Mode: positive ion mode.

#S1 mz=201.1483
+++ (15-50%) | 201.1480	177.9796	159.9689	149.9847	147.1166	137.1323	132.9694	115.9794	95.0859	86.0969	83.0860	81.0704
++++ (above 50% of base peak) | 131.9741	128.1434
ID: Losses from the precursor: 3 H2O to 147.1166, CH2O2 + H2O to 137.1323. By mass alone: 137.1323 C10H17+, 128.1434 C8H18N+, 95.0859 C7H11+, 83.0860 C6H11+, 81.0704 C6H9+. No confident formula. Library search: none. Retention time: 3.8 min.

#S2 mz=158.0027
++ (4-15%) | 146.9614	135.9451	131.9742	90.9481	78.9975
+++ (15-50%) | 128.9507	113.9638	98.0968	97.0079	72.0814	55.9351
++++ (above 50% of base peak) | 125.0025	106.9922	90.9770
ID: No confident formula. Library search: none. Retention time: 3.8 min.

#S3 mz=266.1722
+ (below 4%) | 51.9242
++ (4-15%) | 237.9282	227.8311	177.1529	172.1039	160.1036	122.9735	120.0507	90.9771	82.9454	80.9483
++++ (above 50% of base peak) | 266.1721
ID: The ion is C13H25NNaO3+. This ion alone may not settle the call. Retention time: 3.8 min.

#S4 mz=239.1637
+ (below 4%) | 126.1275	80.9484
++ (4-15%) | 221.1533 [C14H21O2+]	167.1542	164.0785	106.0371	95.0495 [C6H7O+]	90.9771	60.0532	57.0342 [C3H5O+]
+++ (15-50%) | 100.1123
++++ (above 50% of base peak) | 163.0751	105.0337 [C7H5O+]	59.0499 [C3H7O+]
ID: Ion formula probably C14H23O3+. This ion alone may not settle the call. Estimated probability 0.86. Retention time: 3.9 min.

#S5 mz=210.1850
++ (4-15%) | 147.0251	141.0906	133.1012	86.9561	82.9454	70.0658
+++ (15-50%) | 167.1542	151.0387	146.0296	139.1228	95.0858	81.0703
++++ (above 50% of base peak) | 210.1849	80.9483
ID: The ion is C13H24NO+. This scan alone may not settle the call. Some main peaks are unassigned, so the spectrum may be mixed. Retention time: 3.9 min.

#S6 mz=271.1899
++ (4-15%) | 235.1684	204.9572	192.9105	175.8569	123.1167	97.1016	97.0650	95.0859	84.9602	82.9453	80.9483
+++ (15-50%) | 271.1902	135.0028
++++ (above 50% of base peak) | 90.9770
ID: The ion is C15H27O4+. This scan alone may not settle the call. Some main peaks are unassigned, so the spectrum may be mixed. Retention time: 3.9 min.

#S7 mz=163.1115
++ (4-15%) | 144.0563	140.0295	139.9819	136.0832	118.0349	116.9663	96.0399	89.0601	57.0705 [C4H9+]
+++ (15-50%) | 163.1114 [C11H15O+ precursor]	105.0337 [C7H5O+]	100.0246
++++ (above 50% of base peak) | 135.0803 [C9H11O+]	107.0493 [C7H7O+]
ID: The ion is C11H15O+. This scan alone may not settle the call. Estimated probability 0.95. Retention time: 3.9 min.

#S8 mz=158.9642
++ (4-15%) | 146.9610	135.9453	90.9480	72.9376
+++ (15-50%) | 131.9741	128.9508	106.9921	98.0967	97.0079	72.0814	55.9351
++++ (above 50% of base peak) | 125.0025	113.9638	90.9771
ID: Reads as inorganic or metal-containing ion. This scan alone may not settle the call. Estimated probability 0.78. Retention time: 3.9 min.

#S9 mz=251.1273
+ (below 4%) | 54.0241
++ (4-15%) | 228.0239	210.1211	184.8877	157.9555	153.0543 [C8H9O3+]	139.0391 [C7H7O3+]	126.0434
+++ (15-50%) | 80.9483
++++ (above 50% of base peak) | 209.1169 [C12H17O3+]
ID: Ion formula probably C14H19O4+. This ion alone may not settle the call. Estimated probability 0.73. Retention time: 3.9 min.

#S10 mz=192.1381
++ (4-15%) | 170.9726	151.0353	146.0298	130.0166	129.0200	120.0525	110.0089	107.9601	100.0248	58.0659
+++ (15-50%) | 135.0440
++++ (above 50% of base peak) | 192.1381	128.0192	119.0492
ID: Ion formula probably C12H18NO+. Retention time: 3.9 min.

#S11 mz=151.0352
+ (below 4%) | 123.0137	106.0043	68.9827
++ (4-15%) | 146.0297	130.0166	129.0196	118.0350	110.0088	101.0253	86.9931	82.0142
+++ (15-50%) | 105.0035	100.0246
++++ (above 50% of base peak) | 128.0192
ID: Probably not a sample metabolite as such: magnesium adduct ion, MgC5H7N2O2+. Estimated probability 0.79. Retention time: 3.9 min.

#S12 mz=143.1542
++ (4-15%) | 143.1540 [C8H19N2+ precursor]	120.9809	103.9558	98.0967 [C6H12N+]	97.0079	79.0184	62.9297
+++ (15-50%) | 120.0236	102.9705	72.0813 [C4H10N+]
++++ (above 50% of base peak) | 121.9662	114.1153	100.1124 [C6H14N+]	84.9601
ID: Likely formula C8H18N2 ([M+H]+, ion C8H19N2+). Estimated probability 0.73. Retention time: 4.0 min.

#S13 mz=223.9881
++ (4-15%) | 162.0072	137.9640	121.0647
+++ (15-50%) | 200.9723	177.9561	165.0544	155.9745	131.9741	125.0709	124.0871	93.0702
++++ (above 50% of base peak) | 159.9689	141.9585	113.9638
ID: Reads as inorganic or metal-containing ion. Estimated probability 0.80. Retention time: 4.0 min.

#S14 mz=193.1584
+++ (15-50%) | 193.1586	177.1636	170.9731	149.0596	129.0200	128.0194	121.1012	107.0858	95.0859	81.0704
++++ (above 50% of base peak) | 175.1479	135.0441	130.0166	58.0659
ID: The ion is C13H21O+. Possibly formed in the source. Retention time: 4.0 min.

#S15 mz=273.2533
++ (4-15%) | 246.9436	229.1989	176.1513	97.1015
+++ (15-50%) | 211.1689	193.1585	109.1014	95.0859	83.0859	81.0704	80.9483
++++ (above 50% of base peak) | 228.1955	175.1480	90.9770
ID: Losses from the precursor: C2H7N to 228.1955. By mass alone: 97.1015 C7H13+, 83.0859 C6H11+. No confident formula. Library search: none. Retention time: 4.0 min.

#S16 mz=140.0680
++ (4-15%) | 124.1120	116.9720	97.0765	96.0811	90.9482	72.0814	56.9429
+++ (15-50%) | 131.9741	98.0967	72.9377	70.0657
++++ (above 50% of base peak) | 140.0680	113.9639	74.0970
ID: No confident formula. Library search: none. Retention time: 4.1 min.

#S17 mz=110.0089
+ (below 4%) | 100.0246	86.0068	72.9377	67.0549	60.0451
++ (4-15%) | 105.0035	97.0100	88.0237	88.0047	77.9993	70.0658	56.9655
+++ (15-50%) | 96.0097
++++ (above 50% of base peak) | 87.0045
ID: Probably not a sample metabolite as such: magnesium adduct ion, MgC3H4NO2+. Estimated probability 0.94. Retention time: 4.1 min.

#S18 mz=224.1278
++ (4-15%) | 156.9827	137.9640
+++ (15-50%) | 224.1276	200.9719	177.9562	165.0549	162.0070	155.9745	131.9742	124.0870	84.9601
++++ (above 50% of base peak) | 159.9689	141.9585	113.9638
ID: Ion formula probably C12H18NO3+. This scan alone may not settle the call. Some main peaks are unassigned, so the spectrum may be mixed. Retention time: 4.1 min.

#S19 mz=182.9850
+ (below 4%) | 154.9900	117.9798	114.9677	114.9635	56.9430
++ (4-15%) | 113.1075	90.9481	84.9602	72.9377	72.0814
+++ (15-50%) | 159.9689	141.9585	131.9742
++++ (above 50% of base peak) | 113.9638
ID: Reads as inorganic or metal-containing ion. Estimated probability 0.80. Retention time: 4.1 min.

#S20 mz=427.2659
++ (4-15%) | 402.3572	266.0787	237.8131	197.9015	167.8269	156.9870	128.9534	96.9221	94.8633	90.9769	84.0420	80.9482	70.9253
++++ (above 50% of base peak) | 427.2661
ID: The ion is C21H40NaO7+. This ion alone may not settle the call. Retention time: 4.1 min.

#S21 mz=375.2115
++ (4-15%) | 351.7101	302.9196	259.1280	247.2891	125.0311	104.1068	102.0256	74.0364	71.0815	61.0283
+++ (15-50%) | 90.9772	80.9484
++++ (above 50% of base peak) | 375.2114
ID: By mass alone: 104.1068 C5H14NO+, 61.0283 C2H5O2+. No confident formula. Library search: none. Retention time: 4.1 min.

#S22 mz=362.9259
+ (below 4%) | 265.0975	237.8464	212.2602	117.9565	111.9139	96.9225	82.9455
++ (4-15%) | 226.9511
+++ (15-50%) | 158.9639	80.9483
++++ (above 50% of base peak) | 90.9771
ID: Reads as inorganic or metal-containing ion. Estimated probability 0.80. Retention time: 4.2 min.

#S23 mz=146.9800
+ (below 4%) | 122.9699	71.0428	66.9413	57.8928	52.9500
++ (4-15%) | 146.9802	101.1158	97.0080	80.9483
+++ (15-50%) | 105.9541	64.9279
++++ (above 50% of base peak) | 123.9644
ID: Reads as inorganic or metal-containing ion. Estimated probability 0.80. Retention time: 4.2 min.

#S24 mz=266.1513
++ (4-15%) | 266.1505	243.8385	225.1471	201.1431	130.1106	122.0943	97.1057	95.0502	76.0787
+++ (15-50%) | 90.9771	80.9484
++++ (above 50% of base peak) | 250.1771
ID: The ion is C13H25KNO2+. This ion alone may not settle the call. Some main peaks are unassigned, so the spectrum may be mixed. Retention time: 4.2 min.

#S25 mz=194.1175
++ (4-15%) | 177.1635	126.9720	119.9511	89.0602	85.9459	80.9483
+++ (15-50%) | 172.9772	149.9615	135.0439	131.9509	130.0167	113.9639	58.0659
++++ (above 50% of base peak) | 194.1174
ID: The ion is C11H16NO2+. This scan alone may not settle the call. Retention time: 4.2 min.

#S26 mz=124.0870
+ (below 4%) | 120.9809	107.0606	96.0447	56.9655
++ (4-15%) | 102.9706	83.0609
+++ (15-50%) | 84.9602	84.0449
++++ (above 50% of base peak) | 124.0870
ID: Ion formula probably C6H10N3+. The call may need more than this one scan. Retention time: 4.2 min.

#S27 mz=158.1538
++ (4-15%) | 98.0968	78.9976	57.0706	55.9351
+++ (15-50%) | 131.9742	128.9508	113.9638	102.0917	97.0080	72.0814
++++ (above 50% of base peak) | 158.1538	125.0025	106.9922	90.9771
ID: The ion is C9H20NO+. Some main peaks are unassigned, so the spectrum may be mixed. Retention time: 4.2 min.

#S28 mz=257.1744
++ (4-15%) | 227.1273 [C12H19O4+]	203.1428 [C14H19O+]	133.1009 [C10H13+]	69.0706 [C5H9+]
+++ (15-50%) | 221.1535 [C14H21O2+]	193.1587 [C13H21O+]	137.0958 [C9H13O+]	119.0856 [C9H11+]	109.1015 [C8H13+]	95.0859 [C7H11+]	81.0704 [C6H9+]	80.9483
++++ (above 50% of base peak) | 257.1743 [C14H25O4+ precursor]	175.1480 [C13H19+]
ID: Tentatively the lipid FA 14:2;O2 (C14H24O4, [M+H]+). Estimated probability 0.63. Retention time: 4.3 min.

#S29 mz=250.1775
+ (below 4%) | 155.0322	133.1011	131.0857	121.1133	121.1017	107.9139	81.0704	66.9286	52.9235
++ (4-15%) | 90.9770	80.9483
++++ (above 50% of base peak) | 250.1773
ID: The ion is C13H25NNaO2+. This ion alone may not settle the call. Retention time: 4.3 min.

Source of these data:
Species: Homo sapiens
Mass spectrometer: Q Exactive
Sample metadata: material: blood plasma
Data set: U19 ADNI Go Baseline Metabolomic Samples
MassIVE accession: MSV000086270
